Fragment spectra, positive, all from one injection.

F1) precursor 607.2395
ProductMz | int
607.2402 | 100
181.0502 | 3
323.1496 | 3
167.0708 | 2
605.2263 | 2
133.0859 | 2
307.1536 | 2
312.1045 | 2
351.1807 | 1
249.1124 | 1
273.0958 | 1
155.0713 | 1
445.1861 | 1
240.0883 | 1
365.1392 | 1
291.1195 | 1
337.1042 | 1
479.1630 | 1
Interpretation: Losses from the precursor: C6H10O5 to 445.1861. RT 196 s.

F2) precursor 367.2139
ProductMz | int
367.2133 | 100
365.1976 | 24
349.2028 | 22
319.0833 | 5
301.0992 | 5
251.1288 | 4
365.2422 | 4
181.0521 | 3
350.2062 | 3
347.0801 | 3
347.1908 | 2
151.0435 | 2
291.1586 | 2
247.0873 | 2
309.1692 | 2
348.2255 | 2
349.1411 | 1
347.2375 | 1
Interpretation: Losses from the precursor: H2O to 349.2028. Formula candidates: C17H35O6S+ (score 0.53, explains 60%); C21H27N4O2+ (score 0.27, explains 57%). The first would be C17H34O6S as [M+H]+. Assuming C17H35O6S+: main product ions: 349.2028 C17H33O5S+, 309.1692 C14H29O5S+, 291.1586 C14H27O4S+, 251.1288 C11H23O4S+, 181.0521 C6H13O4S+, 151.0435 C5H11O3S+. RT 227 s.

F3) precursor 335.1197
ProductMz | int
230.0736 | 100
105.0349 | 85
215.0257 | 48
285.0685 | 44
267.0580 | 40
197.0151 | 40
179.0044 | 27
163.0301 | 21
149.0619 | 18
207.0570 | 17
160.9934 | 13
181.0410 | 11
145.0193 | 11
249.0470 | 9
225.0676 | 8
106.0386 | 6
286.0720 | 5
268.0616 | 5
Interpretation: Losses from the precursor: C5H8 to 267.0580. Formula candidates: C17H17F2N2O3+ (score 0.08, explains 98%). RT 222 s.

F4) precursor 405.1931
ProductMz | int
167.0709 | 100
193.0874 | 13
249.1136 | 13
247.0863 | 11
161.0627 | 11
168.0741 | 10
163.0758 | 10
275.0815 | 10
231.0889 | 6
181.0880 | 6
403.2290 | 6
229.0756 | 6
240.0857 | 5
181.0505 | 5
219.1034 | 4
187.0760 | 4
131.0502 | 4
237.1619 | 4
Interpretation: Ion C22H29O7+, likely [M+H]+ of C22H28O7; structure open. RT 194 s.
Peak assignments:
163.0758 C10H11O2+
167.0709 C9H11O3+
181.0505 C9H9O4+
193.0874 C11H13O3+
249.1136 C14H17O4+
Possible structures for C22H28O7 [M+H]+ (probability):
14% COc1cc(CCC(=O)CC(O)CCc2cc(OC)c(O)c(OC)c2)ccc1O
86% not listed

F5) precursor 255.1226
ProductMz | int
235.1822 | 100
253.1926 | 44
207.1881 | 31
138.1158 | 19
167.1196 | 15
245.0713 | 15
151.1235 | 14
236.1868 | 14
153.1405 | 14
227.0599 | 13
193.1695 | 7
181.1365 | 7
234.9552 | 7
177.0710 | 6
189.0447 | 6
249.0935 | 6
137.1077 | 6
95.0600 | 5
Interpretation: Fragments with one fitting formula: 151.1235 C9H15N2+, 137.1077 C8H13N2+. RT 209 s.

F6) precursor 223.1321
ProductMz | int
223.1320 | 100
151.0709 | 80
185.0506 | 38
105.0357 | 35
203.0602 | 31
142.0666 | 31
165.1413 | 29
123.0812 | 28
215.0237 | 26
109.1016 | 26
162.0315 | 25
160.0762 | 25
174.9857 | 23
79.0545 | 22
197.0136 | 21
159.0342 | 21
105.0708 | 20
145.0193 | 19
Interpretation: Best ion formula, uncertain: C11H20NaO3+. Much of the strong signal is not assigned to this ion. RT 203 s.

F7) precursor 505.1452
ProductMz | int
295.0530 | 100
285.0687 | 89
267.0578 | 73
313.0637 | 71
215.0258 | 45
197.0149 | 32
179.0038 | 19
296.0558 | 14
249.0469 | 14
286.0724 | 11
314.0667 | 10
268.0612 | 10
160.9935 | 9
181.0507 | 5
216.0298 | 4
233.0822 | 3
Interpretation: Reads as iron adduct ion (FeC17H34N2O10Na+). RT 220 s.

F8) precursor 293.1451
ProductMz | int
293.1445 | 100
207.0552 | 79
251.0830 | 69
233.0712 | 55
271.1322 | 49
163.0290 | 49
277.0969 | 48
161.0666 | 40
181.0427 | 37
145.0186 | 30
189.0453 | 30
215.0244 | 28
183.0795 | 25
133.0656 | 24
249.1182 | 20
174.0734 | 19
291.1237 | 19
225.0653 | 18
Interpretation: Reads as calcium adduct ion (CaC15H25O3+). RT 198 s.

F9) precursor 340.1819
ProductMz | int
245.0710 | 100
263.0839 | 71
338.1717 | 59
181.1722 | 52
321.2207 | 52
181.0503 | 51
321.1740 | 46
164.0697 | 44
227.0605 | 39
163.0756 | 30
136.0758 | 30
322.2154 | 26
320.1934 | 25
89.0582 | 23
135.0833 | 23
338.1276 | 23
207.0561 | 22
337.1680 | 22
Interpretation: Fragments with one fitting formula: 89.0582 C4H9O2+. RT 210 s.

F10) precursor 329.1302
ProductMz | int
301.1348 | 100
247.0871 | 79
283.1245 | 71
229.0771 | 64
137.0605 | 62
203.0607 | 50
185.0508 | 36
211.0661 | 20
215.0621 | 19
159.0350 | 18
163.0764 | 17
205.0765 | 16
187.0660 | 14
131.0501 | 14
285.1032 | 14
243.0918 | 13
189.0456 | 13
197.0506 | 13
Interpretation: Likely metal adduct ion. This scan alone may not settle the call. RT 204 s.

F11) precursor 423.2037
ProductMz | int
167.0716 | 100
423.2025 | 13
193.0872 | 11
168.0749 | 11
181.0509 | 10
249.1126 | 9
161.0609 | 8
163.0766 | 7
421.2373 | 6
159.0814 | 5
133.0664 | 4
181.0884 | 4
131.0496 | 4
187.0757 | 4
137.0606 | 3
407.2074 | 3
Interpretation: Tentatively 5,5'-Dimethoxysecoisolariciresinol, COc1cc(CC(CO)C(CO)Cc2cc(OC)c(O)c(OC)c2)cc(OC)c1O (C22H30O8, [M+H]+). RT 196 s.
Peak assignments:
131.0496 C9H7O+
133.0664 C9H9O+
159.0814 C11H11O+
161.0609 C10H9O2+
163.0766 C10H11O2+
167.0716 C9H11O3+
181.0509 C9H9O4+
193.0872 C11H13O3+
249.1126 C14H17O4+
423.2025 C22H31O8+ (precursor)
Possible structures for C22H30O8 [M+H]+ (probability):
53% 5,5'-Dimethoxysecoisolariciresinol, COc1cc(CC(CO)C(CO)Cc2cc(OC)c(O)c(OC)c2)cc(OC)c1O
4% COc1cc(CC(O)C(O)CC(O)CCc2cc(OC)c(O)c(OC)c2)ccc1O
43% not listed

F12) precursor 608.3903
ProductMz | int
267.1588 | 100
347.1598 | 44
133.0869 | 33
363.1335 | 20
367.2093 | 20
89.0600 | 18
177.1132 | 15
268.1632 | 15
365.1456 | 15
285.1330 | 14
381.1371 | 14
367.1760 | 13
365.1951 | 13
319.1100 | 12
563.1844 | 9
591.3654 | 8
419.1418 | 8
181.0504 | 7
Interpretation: Ion formula C26H58NO14+; adduct and structure open. Class: Organooxygen compounds. This scan alone may not settle the call. RT 204 s.
Peak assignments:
89.0600 C4H9O2+
133.0869 C6H13O3+
177.1132 C8H17O4+
181.0504 C9H9O4+
267.1588 C15H23O4+
285.1330 C14H21O6+

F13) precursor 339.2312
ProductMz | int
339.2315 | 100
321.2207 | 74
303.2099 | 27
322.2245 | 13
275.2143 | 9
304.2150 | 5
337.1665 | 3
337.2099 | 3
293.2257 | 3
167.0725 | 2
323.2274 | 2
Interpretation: Ion C18H31N2O4+, likely [M+H]+ of C18H30N2O4; structure open. RT 214 s.
Peak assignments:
275.2143 C17H27N2O+
303.2099 C18H27N2O2+
321.2207 C18H29N2O3+
339.2315 C18H31N2O4+ (precursor)

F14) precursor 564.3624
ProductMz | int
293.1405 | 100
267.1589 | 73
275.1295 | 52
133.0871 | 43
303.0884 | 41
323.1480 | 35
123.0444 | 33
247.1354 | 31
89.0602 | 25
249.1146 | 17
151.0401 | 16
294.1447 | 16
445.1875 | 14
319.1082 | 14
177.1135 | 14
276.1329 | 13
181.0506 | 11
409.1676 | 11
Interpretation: Best ion formula, uncertain: C24H54NO13+. Class: Organooxygen compounds. This scan alone may not settle the call. RT 199 s.
Peak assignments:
89.0602 C4H9O2+
123.0444 C7H7O2+
133.0871 C6H13O3+
151.0401 C8H7O3+
177.1135 C8H17O4+
181.0506 C9H9O4+
267.1589 C15H23O4+
275.1295 C16H19O4+

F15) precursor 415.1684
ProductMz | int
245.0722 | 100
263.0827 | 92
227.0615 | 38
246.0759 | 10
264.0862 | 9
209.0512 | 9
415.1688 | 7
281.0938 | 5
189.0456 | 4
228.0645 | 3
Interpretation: Formula candidates: C22H27N2O4S+ (score 0.44, explains 98%). RT 212 s.

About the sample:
Organism: Homo sapiens
Instrument: impact
Run details: material: feces; clinical group: healthy; extract: methanol-water (1:1); method: C18 reverse phase, positive ESI, Bruker Maxis Impact
Title: SEED Grants - - Fecal
Repository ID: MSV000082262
